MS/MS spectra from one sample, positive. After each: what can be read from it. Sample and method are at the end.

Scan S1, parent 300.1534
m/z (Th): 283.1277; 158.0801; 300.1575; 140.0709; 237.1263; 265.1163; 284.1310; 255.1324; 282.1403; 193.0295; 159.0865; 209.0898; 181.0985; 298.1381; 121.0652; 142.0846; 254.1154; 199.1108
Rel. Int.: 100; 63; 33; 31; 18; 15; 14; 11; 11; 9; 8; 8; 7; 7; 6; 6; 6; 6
Candidate ion formulas, none certain: C13H22N3O5+ (70% of fragment height); C11H23N3NaO5+ (73% of fragment height). If right, neutral C13H21N3O5, [M+H]+. Under C13H22N3O5+: assigned ions: 283.1277 C13H19N2O5+, 265.1163 C13H17N2O4+, 255.1324 C12H19N2O4+, 209.0898 C10H13N2O3+, 158.0801 C7H12NO3+, 142.0846 C7H12NO2+, 140.0709 C7H10NO2+, 121.0652 C8H9O+. Losses from the precursor: NH3 to 283.1277, H2O + NH3 to 265.1163, CH3NO to 255.1324. Retention 0.5 min.

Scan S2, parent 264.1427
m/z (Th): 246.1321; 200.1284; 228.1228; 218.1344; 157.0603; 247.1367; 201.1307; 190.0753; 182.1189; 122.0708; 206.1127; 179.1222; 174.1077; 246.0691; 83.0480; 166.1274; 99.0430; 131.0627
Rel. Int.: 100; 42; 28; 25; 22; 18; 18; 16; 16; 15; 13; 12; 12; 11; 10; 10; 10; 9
Ion formula probably C11H22NO6+. (p = 0.59). Retention 0.5 min.
Fragment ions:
83.0480 C5H7O+
99.0430 C5H7O2+
200.1284 C10H18NO3+ (loss of CH2O2 + H2O)
228.1228 C11H18NO4+ (loss of 2 H2O)
246.1321 C11H20NO5+ (loss of H2O)

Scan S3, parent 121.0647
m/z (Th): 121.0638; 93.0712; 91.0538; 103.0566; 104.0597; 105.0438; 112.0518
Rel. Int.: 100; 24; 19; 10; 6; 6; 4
Ion formula probably C8H9O+. This scan alone may not settle the call. Retention 0.5 min.

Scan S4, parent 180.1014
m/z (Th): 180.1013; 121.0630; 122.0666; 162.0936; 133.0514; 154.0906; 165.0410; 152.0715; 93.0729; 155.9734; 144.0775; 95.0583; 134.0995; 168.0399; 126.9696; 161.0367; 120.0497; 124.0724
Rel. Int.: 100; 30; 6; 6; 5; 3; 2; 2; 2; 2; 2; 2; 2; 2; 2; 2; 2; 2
Ion C10H14NO2+, likely [M+H]+ of C10H13NO2; structure open. Retention 0.6 min.

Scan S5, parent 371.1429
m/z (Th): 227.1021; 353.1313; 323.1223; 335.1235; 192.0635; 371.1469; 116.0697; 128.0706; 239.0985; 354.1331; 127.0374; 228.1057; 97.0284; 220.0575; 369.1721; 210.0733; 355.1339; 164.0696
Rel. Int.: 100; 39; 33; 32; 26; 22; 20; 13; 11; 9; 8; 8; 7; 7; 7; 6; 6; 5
Candidate ion formulas, none certain: C16H23N2O8+ (89% of fragment height). Losses from the precursor: H2O to 353.1313, C5H8O4 to 239.0985. Small ions: 116.0697 C5H10NO2+. Retention 0.6 min.

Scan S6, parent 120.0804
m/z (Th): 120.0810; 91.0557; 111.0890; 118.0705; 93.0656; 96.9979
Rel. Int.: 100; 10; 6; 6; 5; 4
Ion formula probably C8H10N+. This scan alone may not settle the call. Retention 0.6 min.

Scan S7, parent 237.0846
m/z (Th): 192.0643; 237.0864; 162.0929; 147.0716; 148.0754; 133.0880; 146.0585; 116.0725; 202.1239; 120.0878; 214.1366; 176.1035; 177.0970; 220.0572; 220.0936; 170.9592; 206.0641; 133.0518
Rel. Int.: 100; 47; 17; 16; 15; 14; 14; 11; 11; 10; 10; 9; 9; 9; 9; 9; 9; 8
Likely Formylkynurenine, NC(CC(=O)c1ccccc1NC=O)C(=O)O (C11H12N2O4, [M+H]+). Likely class: Organooxygen compounds. This scan alone may not settle the call. (p = 0.82). Retention 0.7 min.
Ranked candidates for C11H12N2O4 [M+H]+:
Formylkynurenine, NC(CC(=O)c1ccccc1NC=O)C(=O)O (0.82)
other (0.18)
Fragment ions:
146.0585 C9H8NO+ (loss of C2H5NO3)
148.0754 C9H10NO+ (loss of C2H3NO3)
192.0643 C10H10NO3+ (loss of CH3NO)
237.0864 precursor

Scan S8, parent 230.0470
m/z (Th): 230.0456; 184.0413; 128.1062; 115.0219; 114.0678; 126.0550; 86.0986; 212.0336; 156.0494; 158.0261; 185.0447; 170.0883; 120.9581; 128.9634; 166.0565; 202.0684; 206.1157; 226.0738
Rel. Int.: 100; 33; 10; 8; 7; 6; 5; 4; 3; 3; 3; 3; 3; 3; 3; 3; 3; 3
Ion formula probably C9H12NO4S+. The call may need more than this one scan. (p = 0.77). Retention 0.7 min.
Fragment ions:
115.0219 C5H7OS+
120.9581 C2HO4S+
126.0550 C6H8NO2+
128.9634 C4HO3S+
158.0261 C6H8NO2S+ (loss of C3H4O2)
184.0413 C8H10NO2S+ (loss of CH2O2)
230.0456 precursor

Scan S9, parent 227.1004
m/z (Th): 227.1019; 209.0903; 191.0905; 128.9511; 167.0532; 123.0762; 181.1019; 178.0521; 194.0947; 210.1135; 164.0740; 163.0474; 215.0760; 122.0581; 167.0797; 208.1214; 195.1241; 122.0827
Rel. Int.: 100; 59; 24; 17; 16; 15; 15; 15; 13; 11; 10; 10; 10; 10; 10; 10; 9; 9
Composition C10H15N2O4+; not identified further. This scan alone may not settle the call. Retention 0.8 min.

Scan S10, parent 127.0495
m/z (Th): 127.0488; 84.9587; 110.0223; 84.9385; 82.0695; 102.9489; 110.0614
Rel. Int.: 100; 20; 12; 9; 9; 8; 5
Ion C5H7N2O2+, likely [M+H]+ of C5H6N2O2; structure open. Retention 0.8 min.

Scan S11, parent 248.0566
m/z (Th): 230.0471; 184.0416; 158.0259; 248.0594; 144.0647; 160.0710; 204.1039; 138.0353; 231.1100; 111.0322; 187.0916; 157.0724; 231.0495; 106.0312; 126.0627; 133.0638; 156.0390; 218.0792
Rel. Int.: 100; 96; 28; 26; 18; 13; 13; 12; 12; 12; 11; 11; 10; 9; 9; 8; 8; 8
Candidate ion formulas, none certain: C9H14NO5S+ (57% of fragment height). Losses from the precursor: CH2O2 + H2O to 184.0416. Small ions: 144.0647 C6H10NO3+. Retention 0.8 min.

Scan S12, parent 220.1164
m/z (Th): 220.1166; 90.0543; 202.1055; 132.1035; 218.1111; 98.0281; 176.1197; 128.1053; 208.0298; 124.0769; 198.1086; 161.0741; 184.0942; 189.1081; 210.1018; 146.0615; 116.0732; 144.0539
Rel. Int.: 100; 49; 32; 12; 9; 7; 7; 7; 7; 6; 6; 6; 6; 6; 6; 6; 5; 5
Tentatively pantothenic acid, CC(C)(CO)C(O)C(=O)NCCC(=O)O (C9H17NO5, [M+H]+). Retention 0.8 min.

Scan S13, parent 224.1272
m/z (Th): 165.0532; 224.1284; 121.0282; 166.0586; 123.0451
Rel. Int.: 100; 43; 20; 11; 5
Composition C12H18NO3+; not identified further. This scan alone may not settle the call. (p = 0.92). Retention 0.9 min.
Fragment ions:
121.0282 C7H5O2+
165.0532 C9H9O3+ (loss of C3H9N)
224.1284 precursor

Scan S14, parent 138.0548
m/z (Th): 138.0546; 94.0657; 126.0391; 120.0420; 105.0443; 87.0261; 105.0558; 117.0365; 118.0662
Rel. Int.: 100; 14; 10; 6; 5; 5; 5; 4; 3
Composition C7H8NO2+; not identified further. This scan alone may not settle the call. Retention 0.9 min.

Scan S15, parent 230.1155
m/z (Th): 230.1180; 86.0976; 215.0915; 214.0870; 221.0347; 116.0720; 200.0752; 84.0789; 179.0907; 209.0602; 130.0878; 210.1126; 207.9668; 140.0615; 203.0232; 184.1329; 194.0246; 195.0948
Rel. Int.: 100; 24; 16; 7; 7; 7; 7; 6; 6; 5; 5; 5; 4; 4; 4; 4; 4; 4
Composition C14H16NO2+; not identified further. This scan alone may not settle the call. Retention 1.3 min.

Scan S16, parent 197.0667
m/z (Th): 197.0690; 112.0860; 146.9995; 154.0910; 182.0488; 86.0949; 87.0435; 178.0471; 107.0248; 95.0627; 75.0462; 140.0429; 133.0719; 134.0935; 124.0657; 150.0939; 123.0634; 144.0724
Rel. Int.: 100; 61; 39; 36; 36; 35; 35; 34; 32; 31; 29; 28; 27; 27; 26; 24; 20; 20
Composition C7H9N4O3+; not identified further. This scan alone may not settle the call. Retention 1.5 min.

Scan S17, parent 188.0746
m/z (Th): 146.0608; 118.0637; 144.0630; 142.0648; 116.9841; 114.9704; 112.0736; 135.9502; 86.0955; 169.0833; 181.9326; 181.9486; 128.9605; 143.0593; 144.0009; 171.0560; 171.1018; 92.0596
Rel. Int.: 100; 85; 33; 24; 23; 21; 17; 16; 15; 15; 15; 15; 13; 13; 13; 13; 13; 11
Small ions: 86.0955 C5H12N+. Commonly read as 86.0955 (leucine or isoleucine immonium), though other structures fit. Retention 1.7 min.

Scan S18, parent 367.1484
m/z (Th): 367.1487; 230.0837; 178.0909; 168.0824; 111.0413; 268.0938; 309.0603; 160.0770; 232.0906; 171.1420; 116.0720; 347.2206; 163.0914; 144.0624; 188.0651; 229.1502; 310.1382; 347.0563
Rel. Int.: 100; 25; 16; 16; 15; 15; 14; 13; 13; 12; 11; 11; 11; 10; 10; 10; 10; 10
Ion formula probably C17H23N2O7+. This scan alone may not settle the call. Retention 1.8 min.

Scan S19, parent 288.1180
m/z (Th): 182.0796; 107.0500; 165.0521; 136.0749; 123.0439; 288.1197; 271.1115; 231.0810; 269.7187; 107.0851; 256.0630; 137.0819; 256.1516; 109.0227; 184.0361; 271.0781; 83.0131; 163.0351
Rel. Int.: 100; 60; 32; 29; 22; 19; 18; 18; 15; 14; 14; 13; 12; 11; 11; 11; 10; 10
Candidate ion formulas, none certain: C11H18N3O6+ (70% of fragment height). Small ions: 107.0851 C8H11+, 107.0500 C7H7O+, 83.0131 C4H3O2+. Retention 1.8 min.

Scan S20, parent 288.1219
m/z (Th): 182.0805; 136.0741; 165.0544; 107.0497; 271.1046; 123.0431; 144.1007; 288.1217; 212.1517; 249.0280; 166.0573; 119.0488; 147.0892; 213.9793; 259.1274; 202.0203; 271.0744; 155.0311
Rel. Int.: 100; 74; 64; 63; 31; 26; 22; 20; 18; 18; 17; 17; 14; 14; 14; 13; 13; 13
Ion C16H18NO4+, likely [M+H]+ of C16H17NO4; structure open. Retention 1.9 min.

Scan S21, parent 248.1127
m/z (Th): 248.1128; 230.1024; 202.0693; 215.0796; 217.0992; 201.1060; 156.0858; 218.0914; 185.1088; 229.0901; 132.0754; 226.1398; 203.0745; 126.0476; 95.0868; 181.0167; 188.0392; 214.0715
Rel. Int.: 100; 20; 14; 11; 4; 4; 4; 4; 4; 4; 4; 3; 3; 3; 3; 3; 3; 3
Losses from the precursor: H2O to 230.1024, C2H6O to 202.0693. Retention 1.9 min.

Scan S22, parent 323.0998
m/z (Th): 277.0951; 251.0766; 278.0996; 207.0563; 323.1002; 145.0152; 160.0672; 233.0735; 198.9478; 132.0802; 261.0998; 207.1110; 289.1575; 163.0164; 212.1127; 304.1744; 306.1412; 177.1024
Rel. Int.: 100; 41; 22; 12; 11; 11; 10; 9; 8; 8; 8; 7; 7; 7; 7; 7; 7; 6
Ion C18H15N2O4+, likely [M+H]+ of C18H14N2O4; structure open. This scan alone may not settle the call. (p = 0.70). Retention 1.9 min.
Fragment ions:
132.0802 C9H10N+
207.0563 C13H7N2O+
261.0998 C17H13N2O+ (loss of CH2O3)
277.0951 C17H13N2O2+ (loss of CH2O2)
323.1002 precursor

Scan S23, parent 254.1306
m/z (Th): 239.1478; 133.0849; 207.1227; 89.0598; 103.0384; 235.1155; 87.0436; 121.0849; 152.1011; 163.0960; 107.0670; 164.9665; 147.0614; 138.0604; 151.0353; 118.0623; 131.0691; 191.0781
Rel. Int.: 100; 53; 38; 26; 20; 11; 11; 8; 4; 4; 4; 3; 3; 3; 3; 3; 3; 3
Not annotated. Retention 1.9 min.

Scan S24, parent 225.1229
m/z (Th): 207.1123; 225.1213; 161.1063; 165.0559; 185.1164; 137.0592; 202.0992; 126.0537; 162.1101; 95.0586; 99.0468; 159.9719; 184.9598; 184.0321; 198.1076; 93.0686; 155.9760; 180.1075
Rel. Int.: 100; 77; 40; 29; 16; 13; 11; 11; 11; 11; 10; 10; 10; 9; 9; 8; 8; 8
Ion C11H17N2O3+, likely [M+H]+ of C11H16N2O3; structure open. (p = 0.82). Retention 1.9 min.
Fragment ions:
93.0686 C7H9+
126.0537 C6H8NO2+ (loss of C5H9NO)
137.0592 C8H9O2+ (loss of C3H8N2O)
161.1063 C10H13N2+ (loss of CH2O2 + H2O)
185.1164 C10H17O3+ (loss of CN2)
207.1123 C11H15N2O2+ (loss of H2O)
225.1213 precursor

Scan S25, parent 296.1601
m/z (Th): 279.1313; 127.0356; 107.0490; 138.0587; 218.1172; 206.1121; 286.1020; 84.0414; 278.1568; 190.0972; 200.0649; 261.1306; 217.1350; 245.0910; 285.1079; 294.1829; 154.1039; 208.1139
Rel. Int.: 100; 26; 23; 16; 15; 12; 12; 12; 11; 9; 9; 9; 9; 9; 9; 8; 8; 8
Ion formula probably C14H22N3O4+. (p = 0.59). Retention 2.0 min.
Fragment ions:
107.0490 C7H7O+
190.0972 C10H12N3O+
200.0649 C7H10N3O4+ (loss of C7H12)
206.1121 C7H16N3O4+ (loss of C7H6)
218.1172 C13H16NO2+ (loss of CH6N2O2)
279.1313 C14H19N2O4+ (loss of NH3)

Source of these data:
Source: Homo sapiens
Mass spectrometer: maXis impact HD
Method: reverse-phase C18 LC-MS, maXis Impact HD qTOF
Material: stool (fecal swab)
Extract: 90% ethanol-water
Project: American Gut Phase 1 - Metabolomics
